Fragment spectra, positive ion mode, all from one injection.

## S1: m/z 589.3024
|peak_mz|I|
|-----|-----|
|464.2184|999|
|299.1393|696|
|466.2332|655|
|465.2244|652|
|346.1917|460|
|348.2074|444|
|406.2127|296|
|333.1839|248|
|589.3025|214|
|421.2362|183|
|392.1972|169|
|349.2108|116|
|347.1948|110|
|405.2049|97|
Peaks explained: 466.2332 C26H32N3O5+, 464.2184 C26H30N3O5+, 299.1393 C17H19N2O3+. C33H41N4O6+; most likely C33H40N4O6 as [M+H]+. No structure assigned. Likely class: Tetrapyrroles and derivatives. Estimated probability 0.86. Observed at 3.7 min.
Possible structures for C33H40N4O6 [M+H]+ (probability): CC=C1C(=CC2=NC(=Cc3[nH]c(CC4NC(=O)C(CC)=C4C)c(C)c3CCC(=O)O)C(CCC(=O)O)=C2C)NC(=O)C1C (in silico) (0.13); other (0.87)

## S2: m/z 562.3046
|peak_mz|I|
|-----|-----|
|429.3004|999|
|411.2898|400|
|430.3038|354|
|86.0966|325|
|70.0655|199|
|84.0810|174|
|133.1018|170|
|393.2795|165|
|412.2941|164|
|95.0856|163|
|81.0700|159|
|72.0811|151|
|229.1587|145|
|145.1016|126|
Assigned ions: 229.1587 C16H21O+, 145.1016 C11H13+, 133.1018 C10H13+, 95.0856 C7H11+, 81.0700 C6H9+. Ion formula C27H48NO9S+; adduct and structure open. Likely class: Steroids and steroid derivatives. Estimated probability 0.92. Observed at 3.6 min.

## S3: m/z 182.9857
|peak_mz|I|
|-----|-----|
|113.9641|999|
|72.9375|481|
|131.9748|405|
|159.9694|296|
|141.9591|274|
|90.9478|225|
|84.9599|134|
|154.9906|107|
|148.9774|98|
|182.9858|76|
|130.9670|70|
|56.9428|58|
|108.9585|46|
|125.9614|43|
Likely inorganic or metal-containing ion. Estimated probability 0.80. Observed at 3.7 min.

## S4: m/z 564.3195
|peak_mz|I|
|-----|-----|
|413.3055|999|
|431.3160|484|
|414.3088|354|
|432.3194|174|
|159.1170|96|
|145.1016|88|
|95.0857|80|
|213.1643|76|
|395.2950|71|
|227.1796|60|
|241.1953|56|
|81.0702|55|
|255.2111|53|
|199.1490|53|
Fragments: 241.1953 C18H25+, 227.1796 C17H23+, 213.1643 C16H21+, 159.1170 C12H15+, 145.1016 C11H13+, 95.0857 C7H11+. C27H50NO9S+; most likely C27H46O9S as [M+NH4]+. No structure assigned. Observed at 3.8 min.

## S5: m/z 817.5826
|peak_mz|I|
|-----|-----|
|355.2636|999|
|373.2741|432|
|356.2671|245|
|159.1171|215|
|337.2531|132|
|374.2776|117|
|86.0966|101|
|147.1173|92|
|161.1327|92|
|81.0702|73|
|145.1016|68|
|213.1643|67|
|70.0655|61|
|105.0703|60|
Fragments with one fitting formula: 159.1171 C12H15+, 147.1173 C11H15+, 86.0966 C5H12N+. No confident formula. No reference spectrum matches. Observed at 3.9 min.

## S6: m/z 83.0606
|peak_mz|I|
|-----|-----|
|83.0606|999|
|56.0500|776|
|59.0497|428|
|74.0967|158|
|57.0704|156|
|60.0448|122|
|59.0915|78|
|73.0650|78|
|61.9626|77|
Losses from the precursor: HCN to 56.0500. [M+H]+ of C4H6N2; best candidate, uncertain: Fomepizole, Cc1cn[nH]c1. Observed at 3.6 min.

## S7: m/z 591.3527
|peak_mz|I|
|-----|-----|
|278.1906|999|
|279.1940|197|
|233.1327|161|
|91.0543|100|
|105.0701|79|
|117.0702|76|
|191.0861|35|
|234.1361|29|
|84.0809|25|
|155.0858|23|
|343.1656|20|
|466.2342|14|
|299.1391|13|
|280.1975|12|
Fragments with one fitting formula: 117.0702 C9H9+, 105.0701 C8H9+, 91.0543 C7H7+. No confident formula. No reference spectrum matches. Observed at 3.7 min.

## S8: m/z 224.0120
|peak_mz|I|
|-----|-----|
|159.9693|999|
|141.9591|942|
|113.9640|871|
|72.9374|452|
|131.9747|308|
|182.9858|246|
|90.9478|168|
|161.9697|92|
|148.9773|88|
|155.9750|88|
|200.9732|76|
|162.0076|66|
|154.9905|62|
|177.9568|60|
Likely inorganic or metal-containing ion. Estimated probability 0.80. Observed at 3.8 min.

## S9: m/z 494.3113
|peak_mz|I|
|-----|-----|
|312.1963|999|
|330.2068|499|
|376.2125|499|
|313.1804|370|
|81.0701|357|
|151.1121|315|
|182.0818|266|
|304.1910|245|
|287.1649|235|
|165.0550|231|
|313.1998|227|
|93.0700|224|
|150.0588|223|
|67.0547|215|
C27H44NO7+; most likely C27H43NO7 as [M+H]+. No structure assigned. This scan alone may not settle the call. Estimated probability 0.81. Observed at 3.6 min.

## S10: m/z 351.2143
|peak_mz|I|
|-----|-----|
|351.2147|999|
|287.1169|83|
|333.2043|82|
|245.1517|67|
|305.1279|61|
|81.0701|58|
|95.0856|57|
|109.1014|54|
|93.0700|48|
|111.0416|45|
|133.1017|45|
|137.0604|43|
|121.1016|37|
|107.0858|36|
Losses from the precursor: H2O to 333.2043. Fragments with one fitting formula: 109.1014 C8H13+, 95.0856 C7H11+, 81.0701 C6H9+. No confident formula. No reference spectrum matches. Observed at 3.8 min.

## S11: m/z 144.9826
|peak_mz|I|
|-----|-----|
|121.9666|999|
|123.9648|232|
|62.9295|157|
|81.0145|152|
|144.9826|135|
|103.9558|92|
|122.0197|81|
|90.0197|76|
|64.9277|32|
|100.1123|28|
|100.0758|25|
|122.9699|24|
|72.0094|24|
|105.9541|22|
Likely inorganic or metal-containing ion. Estimated probability 0.80. Observed at 3.9 min.

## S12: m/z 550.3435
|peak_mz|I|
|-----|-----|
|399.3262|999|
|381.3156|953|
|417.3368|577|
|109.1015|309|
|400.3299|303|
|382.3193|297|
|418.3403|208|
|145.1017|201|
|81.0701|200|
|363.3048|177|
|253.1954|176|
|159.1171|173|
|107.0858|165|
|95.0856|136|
C27H52NO8S+; most likely C27H48O8S as [M+NH4]+. No structure assigned. Observed at 3.8 min.

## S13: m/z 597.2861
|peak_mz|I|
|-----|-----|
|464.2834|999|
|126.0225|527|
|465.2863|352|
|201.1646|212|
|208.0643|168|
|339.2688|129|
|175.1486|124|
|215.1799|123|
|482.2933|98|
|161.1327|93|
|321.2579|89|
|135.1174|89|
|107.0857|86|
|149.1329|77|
Assigned ions: 339.2688 C24H35O+, 208.0643 C7H14NO4S+, 201.1646 C15H21+, 126.0225 C2H8NO3S+. Likely Taurochenodeoxycholic acid 3-sulfate, CC(CCC(=O)NCCS(=O)(=O)O)C1CCC2C3C(O)CC4CC(OS(=O)(=O)O)CCC4(C)C3CCC12C or a close isomer (C26H45NO9S2, [M+NH4]+). Likely class: Steroids and steroid derivatives. Estimated probability 0.90. Observed at 3.8 min.
Possible structures for C26H45NO9S2 [M+NH4]+ (probability): Taurochenodeoxycholic acid 3-sulfate, CC(CCC(=O)NCCS(=O)(=O)O)C1CCC2C3C(O)CC4CC(OS(=O)(=O)O)CCC4(C)C3CCC12C (0.38); Taurochenodeoxycholic acid 7-sulfate, CC(CCC(=O)NCCS(=O)(=O)O)C1CCC2C3C(OS(=O)(=O)O)CC4CC(O)CCC4(C)C3CCC12C (0.12); taurodeoxycholic acid 3-sulfate, CC(CCC(=O)NCCS(=O)(=O)O)C1CCC2C3CCC4CC(OS(=O)(=O)O)CCC4(C)C3CC(O)C12C (0.09); other (0.41)

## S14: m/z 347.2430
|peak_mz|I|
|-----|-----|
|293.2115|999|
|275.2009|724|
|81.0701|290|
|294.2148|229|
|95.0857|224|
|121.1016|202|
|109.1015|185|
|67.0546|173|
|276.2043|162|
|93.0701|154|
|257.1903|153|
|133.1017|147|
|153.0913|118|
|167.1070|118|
Losses from the precursor: 3 H2O to 293.2115. Fragments: 293.2115 C18H29O3+, 275.2009 C18H27O2+, 81.0701 C6H9+. C18H35O6+; most likely C18H34O6 as [M+H]+. No structure assigned. Likely class: Fatty Acyls. Estimated probability 1.00. Observed at 3.6 min.
Possible structures for C18H34O6 [M+H]+ (probability): Phloionic acid, O=C(O)CCCCCCCC(O)C(O)CCCCCCCC(=O)O (0.30); other (0.70)

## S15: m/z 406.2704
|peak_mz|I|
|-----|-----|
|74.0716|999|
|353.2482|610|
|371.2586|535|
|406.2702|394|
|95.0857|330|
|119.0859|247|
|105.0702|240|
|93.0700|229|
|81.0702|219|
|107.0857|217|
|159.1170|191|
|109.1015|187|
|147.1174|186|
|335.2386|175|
Tentative composition C22H36N3O4+. This scan alone may not settle the call. Estimated probability 0.69. Observed at 3.6 min.

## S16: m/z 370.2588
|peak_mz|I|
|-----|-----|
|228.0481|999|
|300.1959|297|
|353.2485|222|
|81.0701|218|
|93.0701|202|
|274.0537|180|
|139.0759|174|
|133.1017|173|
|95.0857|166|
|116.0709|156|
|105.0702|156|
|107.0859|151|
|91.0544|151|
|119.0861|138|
Peaks explained: 300.1959 C19H26NO2+, 139.0759 C8H11O2+, 93.0701 C7H9+, 81.0701 C6H9+. Tentative composition C20H36NO5+. Estimated probability 0.81. Observed at 3.9 min.

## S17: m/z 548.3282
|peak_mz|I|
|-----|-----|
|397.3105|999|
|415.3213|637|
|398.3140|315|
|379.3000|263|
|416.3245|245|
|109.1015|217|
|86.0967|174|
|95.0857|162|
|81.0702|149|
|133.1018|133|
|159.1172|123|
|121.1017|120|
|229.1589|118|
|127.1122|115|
Peaks explained: 133.1018 C10H13+, 109.1015 C8H13+, 95.0857 C7H11+, 81.0702 C6H9+. Tentative composition C27H50NO8S+. Observed at 3.6 min.

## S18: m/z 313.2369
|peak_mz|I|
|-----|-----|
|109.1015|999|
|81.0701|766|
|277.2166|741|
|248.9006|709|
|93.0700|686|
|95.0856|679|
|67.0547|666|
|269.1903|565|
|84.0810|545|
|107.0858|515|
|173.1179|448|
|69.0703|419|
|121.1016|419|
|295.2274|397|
Losses from the precursor: H2O to 295.2274, 2 H2O to 277.2166. Fragments with one fitting formula: 109.1015 C8H13+, 93.0700 C7H9+, 81.0701 C6H9+. No confident formula. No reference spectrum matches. Observed at 3.8 min.

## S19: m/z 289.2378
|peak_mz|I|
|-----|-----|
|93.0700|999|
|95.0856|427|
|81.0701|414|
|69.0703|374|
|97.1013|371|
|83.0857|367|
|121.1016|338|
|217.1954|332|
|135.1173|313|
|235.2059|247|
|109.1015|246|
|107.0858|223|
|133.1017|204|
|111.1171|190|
Losses from the precursor: 3 H2O to 235.2059. Main product ions: 97.1013 C7H13+, 95.0856 C7H11+, 93.0700 C7H9+, 83.0857 C6H11+, 81.0701 C6H9+, 69.0703 C5H9+. C16H33O4+; most likely C16H32O4 as [M+H]+. No structure assigned. Likely class: Fatty Acyls. Estimated probability 0.99. Observed at 3.9 min.
Possible structures for C16H32O4 [M+H]+ (probability): 10,16-dihydroxyhexadecanoic acid, O=C(O)CCCCCCCCC(O)CCCCCCO (0.13); 9,16-dihydroxy-palmitic acid, O=C(O)CCCCCCCC(O)CCCCCCCO (0.05); 11,16-dihydroxyhexadecanoic acid, O=C(O)CCCCCCCCCC(O)CCCCCO (0.03); other (0.79)

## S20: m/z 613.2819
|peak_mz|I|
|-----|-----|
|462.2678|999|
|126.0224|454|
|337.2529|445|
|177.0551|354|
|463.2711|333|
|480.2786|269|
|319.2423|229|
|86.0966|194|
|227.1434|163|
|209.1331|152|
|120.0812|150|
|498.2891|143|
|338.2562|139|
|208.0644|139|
Fragment formulas: 177.0551 C10H9O3+, 126.0224 C2H8NO3S+, 86.0966 C5H12N+. C26H49N2O10S2+; most likely C26H45NO10S2 as [M+NH4]+. No structure assigned. Likely class: Steroids and steroid derivatives. Estimated probability 0.77. Observed at 3.8 min.
Possible structures for C26H45NO10S2 [M+NH4]+ (probability): 3-Sulfocholyltaurine, CC(CCC(=O)NCCS(=O)(=O)O)C1CCC2C3C(O)CC4CC(OS(=O)(=O)O)CCC4(C)C3CC(O)C12C (0.11); other (0.89)

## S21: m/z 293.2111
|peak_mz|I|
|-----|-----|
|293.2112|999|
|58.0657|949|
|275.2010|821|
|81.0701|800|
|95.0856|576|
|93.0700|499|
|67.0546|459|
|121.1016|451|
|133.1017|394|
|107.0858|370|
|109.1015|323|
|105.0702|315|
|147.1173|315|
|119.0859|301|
Losses from the precursor: H2O to 275.2010. Ion formula C18H29O3+; adduct and structure open. Likely class: Fatty Acyls. Estimated probability 1.00. Observed at 3.6 min.

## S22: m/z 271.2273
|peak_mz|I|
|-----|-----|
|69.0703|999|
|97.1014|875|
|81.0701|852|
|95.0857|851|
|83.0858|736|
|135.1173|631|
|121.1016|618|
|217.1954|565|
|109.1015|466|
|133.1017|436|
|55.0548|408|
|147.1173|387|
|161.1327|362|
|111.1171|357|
Losses from the precursor: 3 H2O to 217.1954. Peaks explained: 97.1014 C7H13+, 69.0703 C5H9+. Ion formula C16H31O3+; adduct and structure open. Estimated probability 1.00. Observed at 3.9 min.

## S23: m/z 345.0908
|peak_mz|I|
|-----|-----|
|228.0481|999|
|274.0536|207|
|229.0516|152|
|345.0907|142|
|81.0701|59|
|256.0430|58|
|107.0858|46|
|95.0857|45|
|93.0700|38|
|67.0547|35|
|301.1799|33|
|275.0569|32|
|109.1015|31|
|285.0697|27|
C17H17N2O4S+; most likely C17H16N2O4S as [M+H]+. No structure assigned. This scan alone may not settle the call. Estimated probability 0.75. Observed at 3.8 min.

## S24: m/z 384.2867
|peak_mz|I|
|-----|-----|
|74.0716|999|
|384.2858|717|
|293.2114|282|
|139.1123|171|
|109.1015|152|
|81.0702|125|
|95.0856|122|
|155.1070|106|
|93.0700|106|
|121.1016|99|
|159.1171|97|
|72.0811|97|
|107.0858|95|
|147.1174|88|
Tentative formulas, best first: C20H38N3O4+ (score 0.59, explains 100%). If right, neutral C20H37N3O4, [M+H]+. If C20H38N3O4+: fragments: 293.2114 C18H29O3+, 155.1070 C9H15O2+, 139.1123 C9H15O+, 109.1015 C8H13+, 95.0856 C7H11+, 81.0702 C6H9+. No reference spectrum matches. Observed at 3.7 min.

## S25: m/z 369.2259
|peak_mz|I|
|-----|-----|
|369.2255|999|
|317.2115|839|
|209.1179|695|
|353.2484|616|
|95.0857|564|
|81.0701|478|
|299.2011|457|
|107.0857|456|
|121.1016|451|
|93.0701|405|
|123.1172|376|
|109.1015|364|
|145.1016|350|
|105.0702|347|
Fragments with one fitting formula: 107.0857 C8H11+, 95.0857 C7H11+, 81.0701 C6H9+. No confident formula. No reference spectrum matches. Observed at 3.6 min.

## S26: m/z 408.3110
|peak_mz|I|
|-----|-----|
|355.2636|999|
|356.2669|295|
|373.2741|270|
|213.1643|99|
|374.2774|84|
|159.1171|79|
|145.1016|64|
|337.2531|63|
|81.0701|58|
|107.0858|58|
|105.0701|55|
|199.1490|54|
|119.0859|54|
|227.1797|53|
Losses from the precursor: H2O + NH3 to 373.2741. Assigned ions: 373.2741 C24H37O3+, 355.2636 C24H35O2+, 337.2531 C24H33O+, 213.1643 C16H21+, 159.1171 C12H15+, 145.1016 C11H13+. Tentatively 7alpha-hydroxy-3-oxo-5beta-cholan-24-oate, CC(CCC(=O)O)C1CCC2C3C(O)CC4CC(=O)CCC4(C)C3CCC12C or a related isomer (C24H38O4, [M+NH4]+). Likely class: Steroids and steroid derivatives. Estimated probability 0.69. Observed at 3.7 min.
Possible structures for C24H38O4 [M+NH4]+ (probability): Apocholic acid, CC(CCC(=O)O)C1CCC2=C3CCC4CC(O)CCC4(C)C3CC(O)C21C (0.30); 7alpha-hydroxy-3-oxo-5beta-cholan-24-oate, CC(CCC(=O)O)C1CCC2C3C(O)CC4CC(=O)CCC4(C)C3CCC12C (0.12); other (0.58)

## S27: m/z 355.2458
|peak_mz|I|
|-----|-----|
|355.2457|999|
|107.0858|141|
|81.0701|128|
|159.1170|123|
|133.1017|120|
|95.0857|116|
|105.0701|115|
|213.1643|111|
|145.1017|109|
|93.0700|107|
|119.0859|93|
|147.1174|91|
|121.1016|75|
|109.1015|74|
Fragments with one fitting formula: 159.1170 C12H15+, 107.0858 C8H11+, 81.0701 C6H9+. Tentative formulas, best first: C24H35S+ (score 0.14, explains 100%); C18H36NaO5+ (score 0.11, explains 100%). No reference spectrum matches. Observed at 3.7 min.

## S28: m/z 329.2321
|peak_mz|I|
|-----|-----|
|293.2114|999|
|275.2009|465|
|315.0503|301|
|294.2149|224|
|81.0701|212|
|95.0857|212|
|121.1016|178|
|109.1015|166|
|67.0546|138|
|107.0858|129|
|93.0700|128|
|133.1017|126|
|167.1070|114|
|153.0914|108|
Losses from the precursor: 2 H2O to 293.2114, 3 H2O to 275.2009. C18H33O5+; most likely C18H32O5 as [M+H]+. No structure assigned. Estimated probability 0.71. Observed at 3.6 min.

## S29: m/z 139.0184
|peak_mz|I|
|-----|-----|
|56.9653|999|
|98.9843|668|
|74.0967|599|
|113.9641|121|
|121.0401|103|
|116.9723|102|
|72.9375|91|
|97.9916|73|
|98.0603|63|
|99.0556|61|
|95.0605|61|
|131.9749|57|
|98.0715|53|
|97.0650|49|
Likely inorganic or metal-containing ion. This scan alone may not settle the call. Estimated probability 0.78. Observed at 3.8 min.

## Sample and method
Organism or sample type: Mus musculus
Mass spectrometer: Q-Exactive
Study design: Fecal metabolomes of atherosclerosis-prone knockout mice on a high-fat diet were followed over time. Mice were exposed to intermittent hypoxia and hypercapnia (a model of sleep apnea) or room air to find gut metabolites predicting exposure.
Material: feces
Project: assorted dataset
Tags: hypoxia atherosclerosis sleep apnea
